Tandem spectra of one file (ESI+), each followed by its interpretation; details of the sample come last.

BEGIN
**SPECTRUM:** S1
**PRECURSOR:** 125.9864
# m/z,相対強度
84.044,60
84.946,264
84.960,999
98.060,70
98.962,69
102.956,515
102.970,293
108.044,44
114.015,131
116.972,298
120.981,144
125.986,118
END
Reads as inorganic or metal-containing ion. (p = 0.80). CE 10.

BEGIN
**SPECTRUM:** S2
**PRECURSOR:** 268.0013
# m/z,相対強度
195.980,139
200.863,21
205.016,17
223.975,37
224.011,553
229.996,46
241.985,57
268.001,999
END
Mass differences fit CO2 to 224.011. Tentative formulas, best first: C11H7ClNO5+ (60% of fragment height). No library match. CE 15.

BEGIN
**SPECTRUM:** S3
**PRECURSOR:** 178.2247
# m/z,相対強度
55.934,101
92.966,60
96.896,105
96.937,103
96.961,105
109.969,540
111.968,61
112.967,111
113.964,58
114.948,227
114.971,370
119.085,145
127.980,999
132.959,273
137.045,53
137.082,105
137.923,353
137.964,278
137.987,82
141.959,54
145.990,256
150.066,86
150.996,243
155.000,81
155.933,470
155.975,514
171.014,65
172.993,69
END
No confident formula. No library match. CE 25.

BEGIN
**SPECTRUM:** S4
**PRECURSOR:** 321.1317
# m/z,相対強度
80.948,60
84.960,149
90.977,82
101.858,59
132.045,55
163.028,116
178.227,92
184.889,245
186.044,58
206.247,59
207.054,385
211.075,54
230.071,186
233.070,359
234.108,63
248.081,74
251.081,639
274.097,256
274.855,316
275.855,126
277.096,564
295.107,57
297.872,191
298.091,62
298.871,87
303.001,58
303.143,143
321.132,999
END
Ion formula probably C12H26KO7+. Another ion of the same compound would help confirm this. Some main peaks are unassigned, so the spectrum may be mixed. CE 30.

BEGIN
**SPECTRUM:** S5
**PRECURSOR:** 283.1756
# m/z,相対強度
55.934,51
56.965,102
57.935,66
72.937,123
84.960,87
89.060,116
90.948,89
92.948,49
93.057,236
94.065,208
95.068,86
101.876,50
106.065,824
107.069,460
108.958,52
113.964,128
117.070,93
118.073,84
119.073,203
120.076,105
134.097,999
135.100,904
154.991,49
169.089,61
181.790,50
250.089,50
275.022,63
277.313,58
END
The ion is C12H27O7+. Another ion of the same compound would help confirm this. Some main peaks are unassigned, so the spectrum may be mixed. CE 80.

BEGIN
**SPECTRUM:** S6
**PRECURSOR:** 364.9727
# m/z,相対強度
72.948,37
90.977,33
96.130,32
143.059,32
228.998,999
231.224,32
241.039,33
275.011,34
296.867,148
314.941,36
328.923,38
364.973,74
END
Tentative formulas, best first: C10H6FN2O10S+ (30% of fragment height). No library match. CE 10.

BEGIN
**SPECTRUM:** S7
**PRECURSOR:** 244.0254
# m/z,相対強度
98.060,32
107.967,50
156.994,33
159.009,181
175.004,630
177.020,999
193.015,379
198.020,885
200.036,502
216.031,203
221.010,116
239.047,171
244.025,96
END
Mass differences fit CO to 216.031, CO2 to 200.036, CH2O2 to 198.020. Tentative formulas, best first: C7H11NNaO5S+ (70% of fragment height). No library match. CE 30.

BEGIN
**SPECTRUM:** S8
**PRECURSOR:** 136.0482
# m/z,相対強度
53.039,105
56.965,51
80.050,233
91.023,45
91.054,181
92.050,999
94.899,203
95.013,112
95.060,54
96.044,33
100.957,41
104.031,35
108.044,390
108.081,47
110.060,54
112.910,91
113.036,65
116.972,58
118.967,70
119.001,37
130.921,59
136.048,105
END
Ion C6H6N3O+, likely [M+H]+ of C6H5N3O; structure open. CE 30.

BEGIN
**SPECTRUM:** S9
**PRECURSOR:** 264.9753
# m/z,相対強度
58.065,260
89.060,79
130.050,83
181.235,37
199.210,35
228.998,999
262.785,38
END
Mass differences fit HCl to 228.998. By mass alone: 58.065 C3H8N+. No confident formula. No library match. CE 15.

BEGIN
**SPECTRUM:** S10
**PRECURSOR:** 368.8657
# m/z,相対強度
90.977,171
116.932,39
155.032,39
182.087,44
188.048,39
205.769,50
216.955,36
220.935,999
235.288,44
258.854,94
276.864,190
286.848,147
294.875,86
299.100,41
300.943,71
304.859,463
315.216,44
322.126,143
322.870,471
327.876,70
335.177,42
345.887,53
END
Reads as inorganic or metal-containing ion. (p = 0.80). CE 15.

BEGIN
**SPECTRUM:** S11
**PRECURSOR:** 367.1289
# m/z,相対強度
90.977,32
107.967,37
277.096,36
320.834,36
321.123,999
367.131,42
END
Mass differences fit CH2O2 to 321.123. Tentative formulas, best first: C12H23N4O7S+ (50% of fragment height). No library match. CE 20.

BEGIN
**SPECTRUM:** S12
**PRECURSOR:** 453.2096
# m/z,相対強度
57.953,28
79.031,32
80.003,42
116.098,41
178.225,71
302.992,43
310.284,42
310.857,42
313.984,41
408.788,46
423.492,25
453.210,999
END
The ion is C18H38KO10+. Another ion of the same compound would help confirm this. CE 20.

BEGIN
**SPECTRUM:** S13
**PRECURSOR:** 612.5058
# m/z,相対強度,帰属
57.070,264,C4H9+
71.086,266,C5H11+
73.065,87,C4H9O+
85.102,227,C6H13+
89.060,999,
97.101,81,C7H13+
99.117,86,C7H15+
101.096,173,C6H13O+
113.133,65,C8H17+
117.091,234,C6H13O2+
131.107,102,C7H15O2+
133.086,353,
145.123,620,C8H17O2+
161.117,73,C8H17O3+
175.132,76,C9H19O3+
177.113,272,
189.149,320,C10H21O3+
213.221,130,C14H29O+
221.139,103,
257.248,706,C16H33O2+
265.164,73,C12H25O6+
301.274,320,C18H37O3+
355.071,98,
356.071,65,
357.070,175,
427.292,166,C20H43O9+
595.482,72,
612.505,879,precursor
END
Tentatively CCCCCCCCCCCCOCCOCCOCCOCCOCCOCCOCCOCCOCCCC or a related isomer (C32H66O9, [M+NH4]+). Likely class: Organooxygen compounds. (p = 0.59). CE 20.
Candidates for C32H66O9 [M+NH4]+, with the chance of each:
  CCCCCCCCCCCCOCCOCCOCCOCCOCCOCCOCCOCCOCCCC, p=59%
  CCCCCCCCCCCCCCCCOCCOCCOCCOCCOCCOCCOCCOCCO, p=4%
  something else, p=37%

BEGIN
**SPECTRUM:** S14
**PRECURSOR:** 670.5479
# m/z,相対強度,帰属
57.070,276,C4H9+
59.049,86,C3H7O+
71.086,261,C5H11+
79.921,58,
85.102,363,C6H13+
87.044,83,C4H7O2+
89.060,999,
99.117,157,C7H15+
113.133,100,C8H17+
117.091,187,C6H13O2+
131.107,209,C7H15O2+
133.086,436,
177.113,306,
183.211,87,C13H27+
221.139,179,
257.248,874,C16H33O2+
271.264,63,C17H35O2+
283.175,76,C12H27O7+
283.263,75,C18H35O2+
295.716,57,
301.273,110,C18H37O3+
315.289,147,C19H39O3+
317.958,58,
327.202,220,C14H31O8+
363.311,71,C20H43O5+
409.299,62,
509.407,187,C27H57O8+
591.069,57,
END
Ion C35H76NO10+, likely [M+NH4]+ of C35H72O10; structure open. Likely class: Organooxygen compounds. (p = 0.89). CE 20.
Candidates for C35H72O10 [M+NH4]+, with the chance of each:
  CCCCCCCCCCCCOCC(C)OCC(C)OCC(C)OCC(C)OCC(C)OCCOCCOCCOCCO, p=7%
  CCCCCCCCCCCCOCCOCCOCCOCCOCCOCCOCCOCCOCCOCCCCC, p=7%
  CCCCCCCCCCCCOCCOCCOCCOCCOC(C)COC(C)COC(C)COC(C)COC(C)CO, p=5%
  CCCCCCCCCCCCOCCOCCOCCOCCOCCOCCOCCOCCOCCOCC(C)CC, p=5%
  something else, p=76%

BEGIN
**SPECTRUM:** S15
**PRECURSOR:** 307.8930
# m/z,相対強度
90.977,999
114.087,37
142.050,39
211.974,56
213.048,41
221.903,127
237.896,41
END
Reads as inorganic or metal-containing ion. (p = 0.80). CE 25.

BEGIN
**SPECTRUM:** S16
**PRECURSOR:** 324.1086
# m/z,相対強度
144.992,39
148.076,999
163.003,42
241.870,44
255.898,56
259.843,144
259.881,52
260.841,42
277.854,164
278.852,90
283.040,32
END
Mass differences fit C6H8O6 to 148.076. Tentative formulas, best first: C15H18NO7+ (35% of fragment height). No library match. CE 25.

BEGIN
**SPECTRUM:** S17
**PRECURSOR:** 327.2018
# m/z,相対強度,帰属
56.897,36,
57.089,34,
89.060,999,C4H9O2+
95.049,79,C6H7O+
152.062,108,
190.806,59,
190.852,98,
315.204,69,
END
[M+H]+ of C14H30O8; best candidate, uncertain: heptaethylene glycol, OCCOCCOCCOCCOCCOCCOCCO. Likely class: Organooxygen compounds. (p = 0.64). CE 60.
Candidates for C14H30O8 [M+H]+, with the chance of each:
  heptaethylene glycol, OCCOCCOCCOCCOCCOCCOCCO, p=64%
  something else, p=36%

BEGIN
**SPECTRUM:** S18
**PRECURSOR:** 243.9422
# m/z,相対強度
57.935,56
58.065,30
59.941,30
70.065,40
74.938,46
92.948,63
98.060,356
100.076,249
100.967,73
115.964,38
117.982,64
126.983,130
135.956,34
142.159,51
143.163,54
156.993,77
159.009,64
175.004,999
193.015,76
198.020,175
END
No confident formula. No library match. CE 50.

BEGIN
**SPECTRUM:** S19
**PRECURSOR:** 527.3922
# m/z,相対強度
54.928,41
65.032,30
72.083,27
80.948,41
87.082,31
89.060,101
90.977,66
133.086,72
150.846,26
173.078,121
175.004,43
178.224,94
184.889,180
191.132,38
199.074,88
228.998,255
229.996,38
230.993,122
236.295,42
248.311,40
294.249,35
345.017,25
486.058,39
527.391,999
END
By mass alone: 133.086 C6H13O3+, 89.060 C4H9O2+. Possible markers: 133.086 (polyethylene glycol unit), 89.060 (polyethylene glycol unit). No confident formula. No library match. CE 40.

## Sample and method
Study organism: Homo sapiens
Dataset: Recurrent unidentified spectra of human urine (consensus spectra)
